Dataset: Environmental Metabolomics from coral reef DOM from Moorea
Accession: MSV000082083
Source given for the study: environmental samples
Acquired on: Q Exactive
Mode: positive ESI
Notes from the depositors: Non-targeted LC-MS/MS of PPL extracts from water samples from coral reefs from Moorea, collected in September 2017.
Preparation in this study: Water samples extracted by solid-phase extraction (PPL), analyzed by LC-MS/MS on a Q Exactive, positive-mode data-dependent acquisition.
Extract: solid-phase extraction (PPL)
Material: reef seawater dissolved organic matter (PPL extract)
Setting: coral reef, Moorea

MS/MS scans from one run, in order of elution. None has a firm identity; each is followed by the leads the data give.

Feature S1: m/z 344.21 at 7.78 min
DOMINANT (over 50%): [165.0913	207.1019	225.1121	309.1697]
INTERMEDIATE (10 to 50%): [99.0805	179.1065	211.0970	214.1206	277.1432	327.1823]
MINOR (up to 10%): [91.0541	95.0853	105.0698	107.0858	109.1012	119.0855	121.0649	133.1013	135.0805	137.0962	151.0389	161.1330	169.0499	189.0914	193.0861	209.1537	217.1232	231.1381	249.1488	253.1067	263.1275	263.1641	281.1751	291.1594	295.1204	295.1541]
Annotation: Fragments with one fitting formula: 137.0962 C9H13O+, 119.0855 C9H11+, 109.1012 C8H13+, 99.0805 C6H11O+, 91.0541 C7H7+.

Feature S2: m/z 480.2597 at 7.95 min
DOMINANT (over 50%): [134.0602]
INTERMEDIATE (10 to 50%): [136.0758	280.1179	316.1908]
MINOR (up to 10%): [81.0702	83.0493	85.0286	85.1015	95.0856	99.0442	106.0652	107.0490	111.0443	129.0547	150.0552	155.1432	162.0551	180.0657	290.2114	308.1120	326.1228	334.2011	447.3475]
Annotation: Fragments with one fitting formula: 136.0758 C8H10NO+, 85.0286 C4H5O2+. Often a marker: 136.0758 (tyrosine immonium); isomers are possible.

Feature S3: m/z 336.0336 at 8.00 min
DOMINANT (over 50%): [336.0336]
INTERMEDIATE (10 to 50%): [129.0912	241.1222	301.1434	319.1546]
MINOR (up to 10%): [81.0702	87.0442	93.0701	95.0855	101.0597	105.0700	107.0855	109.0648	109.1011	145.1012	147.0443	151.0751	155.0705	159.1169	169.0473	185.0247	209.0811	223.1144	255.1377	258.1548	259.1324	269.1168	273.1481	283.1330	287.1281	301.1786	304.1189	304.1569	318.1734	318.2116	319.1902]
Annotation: Fragments with one fitting formula: 129.0912 C7H13O2+, 109.1011 C8H13+, 109.0648 C7H9O+, 107.0855 C8H11+, 105.0700 C8H9+, 101.0597 C5H9O2+, 95.0855 C7H11+, 93.0701 C7H9+, 87.0442 C4H7O2+, 81.0702 C6H9+.
